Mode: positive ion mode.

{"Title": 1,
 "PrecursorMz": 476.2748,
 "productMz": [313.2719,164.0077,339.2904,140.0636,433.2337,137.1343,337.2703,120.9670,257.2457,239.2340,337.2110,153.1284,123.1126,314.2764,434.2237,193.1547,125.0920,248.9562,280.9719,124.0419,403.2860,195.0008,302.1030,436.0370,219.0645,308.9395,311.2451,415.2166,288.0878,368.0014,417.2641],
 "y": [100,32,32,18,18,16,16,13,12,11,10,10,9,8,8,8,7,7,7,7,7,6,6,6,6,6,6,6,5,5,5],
 "label": ["C19H37O3+ (C2H7NNaO4P lost)","C2H8NNaO4P+","","","","","","C2H2O4P+","C16H33O2+","C16H31O+","C16H34O5P+ (C5H10NNaO2 lost)","","","","C18H38NNaO7P+ (C3H6 lost)","C11H22NaO+","C6H14NaO+","","","","","C3H9NaO6P+","","","","","","C19H37NaO6P+ (C2H7NO lost)","","",""]}
Call: Tentatively the lipid LPE 16:0 (C21H44NO7P, [M+Na]+). Observed at 6.6 min.

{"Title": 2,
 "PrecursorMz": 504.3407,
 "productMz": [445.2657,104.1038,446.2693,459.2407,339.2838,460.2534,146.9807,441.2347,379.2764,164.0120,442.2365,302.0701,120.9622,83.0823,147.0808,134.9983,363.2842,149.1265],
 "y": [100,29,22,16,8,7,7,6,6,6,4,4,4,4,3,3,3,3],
 "label": ["C21H43NaO6P+ (C3H9N lost)","","","","","","C2H5NaO4P+","","","","","","","","","","",""]}
Call: Tentatively the lipid LPC O-16:0 (C24H52NO6P, [M+Na]+). Observed at 6.9 min.

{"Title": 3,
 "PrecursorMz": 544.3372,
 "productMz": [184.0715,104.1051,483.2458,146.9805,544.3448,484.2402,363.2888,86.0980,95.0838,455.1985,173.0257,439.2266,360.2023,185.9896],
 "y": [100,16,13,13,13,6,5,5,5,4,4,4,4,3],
 "label": ["","C5H14NO+","","","","","","","C7H11+","","","","",""]}
Call: Tentatively the lipid LPC 20:4 (C28H50NO7P, [M+H]+). Observed at 6.5 min.

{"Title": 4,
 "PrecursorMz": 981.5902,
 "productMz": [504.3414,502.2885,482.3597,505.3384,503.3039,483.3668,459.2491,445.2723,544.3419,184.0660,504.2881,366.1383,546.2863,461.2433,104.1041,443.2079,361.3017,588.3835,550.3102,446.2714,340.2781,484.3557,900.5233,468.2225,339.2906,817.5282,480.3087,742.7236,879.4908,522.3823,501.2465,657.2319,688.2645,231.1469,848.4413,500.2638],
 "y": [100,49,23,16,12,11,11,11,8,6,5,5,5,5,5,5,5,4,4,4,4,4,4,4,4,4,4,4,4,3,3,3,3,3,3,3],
 "label": ["","","","","","","","","","","","","","","","","","","","","C18H39NNaO3+","","","","","","","","","","","","","","",""]}
Call: Best ion formula, uncertain: C46H92N2NaO14P2+. This ion alone may not settle the call. Observed at 6.9 min.

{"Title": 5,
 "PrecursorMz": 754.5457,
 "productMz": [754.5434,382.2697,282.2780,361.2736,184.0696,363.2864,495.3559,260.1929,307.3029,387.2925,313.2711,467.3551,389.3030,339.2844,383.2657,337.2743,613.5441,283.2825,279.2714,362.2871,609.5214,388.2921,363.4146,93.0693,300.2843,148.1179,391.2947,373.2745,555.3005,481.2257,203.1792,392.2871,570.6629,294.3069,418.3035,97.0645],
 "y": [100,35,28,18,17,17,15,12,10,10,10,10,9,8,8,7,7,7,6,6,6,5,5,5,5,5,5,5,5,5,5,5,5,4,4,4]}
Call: By mass alone: 97.0645 C6H9O+, 93.0693 C7H9+. No confident formula. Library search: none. Observed at 6.7 min.

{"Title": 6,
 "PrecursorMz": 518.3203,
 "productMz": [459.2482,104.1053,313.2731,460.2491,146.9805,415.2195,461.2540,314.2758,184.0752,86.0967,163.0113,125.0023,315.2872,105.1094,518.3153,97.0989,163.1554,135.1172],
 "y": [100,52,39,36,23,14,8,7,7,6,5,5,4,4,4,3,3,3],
 "label": ["","C5H14NO+","","","C2H5NaO4P+","C19H37NaO6P+ (C5H13NO lost)","","","","C5H12N+","C3H9NaO4P+","","","","C24H50NNaO7P+ (precursor)","","",""]}
Call: The ion is C24H50NNaO7P+. Observed at 6.7 min.

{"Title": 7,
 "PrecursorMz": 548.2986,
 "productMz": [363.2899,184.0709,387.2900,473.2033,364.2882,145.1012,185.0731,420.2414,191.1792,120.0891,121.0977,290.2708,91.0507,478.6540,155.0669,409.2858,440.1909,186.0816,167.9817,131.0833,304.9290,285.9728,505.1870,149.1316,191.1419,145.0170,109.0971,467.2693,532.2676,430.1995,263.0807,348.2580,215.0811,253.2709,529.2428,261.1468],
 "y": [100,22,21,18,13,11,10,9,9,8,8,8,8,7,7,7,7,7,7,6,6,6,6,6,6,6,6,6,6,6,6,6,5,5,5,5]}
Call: Best ion formula, uncertain: C26H47NO9P+. Observed at 6.6 min.

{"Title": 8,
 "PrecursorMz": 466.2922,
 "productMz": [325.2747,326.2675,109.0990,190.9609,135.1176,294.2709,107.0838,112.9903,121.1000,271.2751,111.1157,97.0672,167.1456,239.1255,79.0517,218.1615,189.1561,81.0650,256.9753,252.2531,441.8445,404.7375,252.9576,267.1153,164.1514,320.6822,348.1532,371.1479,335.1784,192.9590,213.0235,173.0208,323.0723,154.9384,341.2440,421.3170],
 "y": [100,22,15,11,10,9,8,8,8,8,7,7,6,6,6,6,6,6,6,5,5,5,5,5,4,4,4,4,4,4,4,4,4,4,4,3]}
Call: The ion is C22H45NO7P+. Observed at 6.5 min.

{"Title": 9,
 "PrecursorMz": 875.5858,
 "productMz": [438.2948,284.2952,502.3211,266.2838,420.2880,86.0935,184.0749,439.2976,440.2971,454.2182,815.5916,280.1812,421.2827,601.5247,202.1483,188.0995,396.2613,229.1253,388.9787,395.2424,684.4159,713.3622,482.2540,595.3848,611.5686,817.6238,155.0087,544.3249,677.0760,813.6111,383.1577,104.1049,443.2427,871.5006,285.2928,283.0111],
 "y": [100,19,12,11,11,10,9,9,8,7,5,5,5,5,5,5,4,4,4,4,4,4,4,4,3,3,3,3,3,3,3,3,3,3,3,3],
 "label": ["","","","C18H36N+","","","","","","","","","","","","","C22H39NO3P+","","","","","","","","","","","","","","","","","","",""]}
Call: Best ion formula, uncertain: C42H89N2O12P2+. This ion alone may not settle the call. Observed at 6.9 min.

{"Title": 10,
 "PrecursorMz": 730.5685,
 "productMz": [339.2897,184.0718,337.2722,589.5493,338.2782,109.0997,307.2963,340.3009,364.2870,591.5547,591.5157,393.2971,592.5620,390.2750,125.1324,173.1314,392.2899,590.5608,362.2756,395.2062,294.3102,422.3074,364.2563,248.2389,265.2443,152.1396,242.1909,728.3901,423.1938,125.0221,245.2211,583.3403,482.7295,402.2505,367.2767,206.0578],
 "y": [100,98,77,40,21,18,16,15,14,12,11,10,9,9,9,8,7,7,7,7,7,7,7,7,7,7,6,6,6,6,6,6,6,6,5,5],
 "label": ["C24H37N+•","","C21H37O3+","C39H73O3+ (C2H8NO4P lost)","","C8H13+","C21H39O+","","","","","C24H41O4+","C38H74NO3+ (C3H7O4P lost)","","C9H17+","C13H17+","","C35H77NO3P+ (C6H4O4 lost)","C19H41NO3P+","","","","C18H39NO4P+","","","","","","","C6H5O3+","","","","","",""]}
Call: Best ion formula, uncertain: C41H81NO7P+. Class: Glycerophospholipids. Observed at 7.0 min.

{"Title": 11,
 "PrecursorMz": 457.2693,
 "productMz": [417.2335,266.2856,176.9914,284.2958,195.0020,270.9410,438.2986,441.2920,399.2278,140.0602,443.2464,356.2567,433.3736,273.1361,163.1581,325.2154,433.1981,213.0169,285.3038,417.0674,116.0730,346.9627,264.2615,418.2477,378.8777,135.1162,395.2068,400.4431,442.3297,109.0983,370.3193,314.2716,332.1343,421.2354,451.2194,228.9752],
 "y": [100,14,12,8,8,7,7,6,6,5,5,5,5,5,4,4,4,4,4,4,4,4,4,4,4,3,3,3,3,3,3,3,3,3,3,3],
 "label": ["C26H32F3O+ (C3H4 lost)","","","","","","","","C26H30F3+ (C3H6O lost)","","","","","","","","","","","","","","","","","","","","","","","","","","",""]}
Call: Best ion formula, uncertain: C29H36F3O+. Observed at 6.9 min.
Possible structures for C29H35F3O [M+H]+ (probability): C=CCOC(=C)C(F)=C(F)C(=C)C(=C)C=CC(=C)C(=C)C(F)=CC(=C)C(C)=CCC(C)CC (0.07); C=CCOC(=C)C(F)=C(F)C(=C)C(=C)C=CC(=C)C(=C)C(F)=CC(=C)C(C)CCC(C)C=C (0.05); C=CCOC(=C)C(F)=C(F)C(=C)C(=C)C=CC(=C)C(=C)C=C(F)C(=C)C(C)CCC(C)C=C (0.03); other (0.85)

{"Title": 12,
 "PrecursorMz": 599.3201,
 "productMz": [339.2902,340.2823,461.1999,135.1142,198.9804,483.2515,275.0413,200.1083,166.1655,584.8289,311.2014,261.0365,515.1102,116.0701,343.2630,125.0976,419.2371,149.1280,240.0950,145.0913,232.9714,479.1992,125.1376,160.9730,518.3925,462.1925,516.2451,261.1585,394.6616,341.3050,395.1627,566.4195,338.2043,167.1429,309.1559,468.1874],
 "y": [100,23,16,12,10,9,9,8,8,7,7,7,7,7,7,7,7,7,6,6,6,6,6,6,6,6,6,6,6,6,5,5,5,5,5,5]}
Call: The ion is C27H52O12P+. This scan alone may not settle the call. Observed at 6.5 min.

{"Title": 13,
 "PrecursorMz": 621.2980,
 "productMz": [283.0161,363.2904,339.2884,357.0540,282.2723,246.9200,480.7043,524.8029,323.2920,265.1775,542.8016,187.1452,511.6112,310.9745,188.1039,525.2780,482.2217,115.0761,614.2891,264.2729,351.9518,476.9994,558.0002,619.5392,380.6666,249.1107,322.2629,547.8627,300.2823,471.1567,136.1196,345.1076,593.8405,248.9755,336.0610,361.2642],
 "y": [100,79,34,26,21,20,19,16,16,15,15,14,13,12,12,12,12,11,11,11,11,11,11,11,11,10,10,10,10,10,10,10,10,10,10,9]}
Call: Tentatively the lipid LPI 18:1 (C27H51O12P, [M+Na]+). Observed at 6.5 min.

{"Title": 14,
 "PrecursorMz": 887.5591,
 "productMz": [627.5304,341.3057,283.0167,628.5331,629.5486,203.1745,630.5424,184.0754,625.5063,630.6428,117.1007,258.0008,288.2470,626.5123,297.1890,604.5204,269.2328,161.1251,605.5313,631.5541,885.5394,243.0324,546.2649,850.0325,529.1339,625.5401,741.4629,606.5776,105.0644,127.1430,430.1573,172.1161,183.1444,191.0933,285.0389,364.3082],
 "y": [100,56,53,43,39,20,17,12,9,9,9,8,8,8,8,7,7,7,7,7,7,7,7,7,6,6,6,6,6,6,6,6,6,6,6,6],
 "label": ["C41H71O4+","","C8H12O9P+","","C41H73O4+","","","","","","","","","","C13H29O7+","","","","C35H73O7+","","","","","","","","C40H70O10P+ (C7H14O3 lost)","","","","","","","","C15H9O6+",""]}
Call: C47H84O13P+; most likely C47H83O13P as [M+H]+. No structure assigned. Observed at 7.0 min.

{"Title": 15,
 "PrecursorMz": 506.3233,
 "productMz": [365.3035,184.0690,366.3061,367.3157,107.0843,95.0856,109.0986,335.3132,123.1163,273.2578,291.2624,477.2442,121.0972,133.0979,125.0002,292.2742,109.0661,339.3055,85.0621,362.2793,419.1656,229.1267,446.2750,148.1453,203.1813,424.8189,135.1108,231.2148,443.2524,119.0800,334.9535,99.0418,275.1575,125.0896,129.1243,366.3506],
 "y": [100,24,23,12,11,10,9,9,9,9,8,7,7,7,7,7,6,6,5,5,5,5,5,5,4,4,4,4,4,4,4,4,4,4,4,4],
 "label": ["C23H41O3+ (C2H8NO4P lost)","","","C23H43O3+ (C2H6NO4P lost)","C8H11+","C7H11+","","","C9H15+","","","","","","","","","","","C19H41NO3P+ (C6H8O4 lost)","","","","","","","","","C23H40O6P+ (C2H9NO lost)","","","","","","",""]}
Call: Best ion formula, uncertain: C25H49NO7P+. Observed at 6.9 min.

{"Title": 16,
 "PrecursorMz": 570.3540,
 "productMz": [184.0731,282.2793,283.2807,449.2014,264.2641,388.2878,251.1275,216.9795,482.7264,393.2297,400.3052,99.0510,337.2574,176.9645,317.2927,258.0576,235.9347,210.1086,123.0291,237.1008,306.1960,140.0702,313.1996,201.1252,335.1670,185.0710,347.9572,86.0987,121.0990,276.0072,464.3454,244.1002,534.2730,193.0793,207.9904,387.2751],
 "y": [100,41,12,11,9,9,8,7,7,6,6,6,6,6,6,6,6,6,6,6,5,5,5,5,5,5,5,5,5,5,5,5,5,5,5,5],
 "label": ["","","","","C18H34N+","","","","","","","","","","","","","","","","","C7H10NO2+","","C14H17O+","","","","","C9H13+","","","","","","",""]}
Call: Tentatively the lipid LPC 22:5 (C30H52NO7P, [M+H]+). Observed at 6.6 min.

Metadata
Sample origin: Homo sapiens
Mass spectrometer: maXis
Material: sputum
Clinical group: cystic fibrosis
Method: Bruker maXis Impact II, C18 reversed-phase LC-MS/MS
Extract: ethyl acetate and methanol
Study: Longitudinal CF Sputum Samples
Tags: Cystic Fibrosis
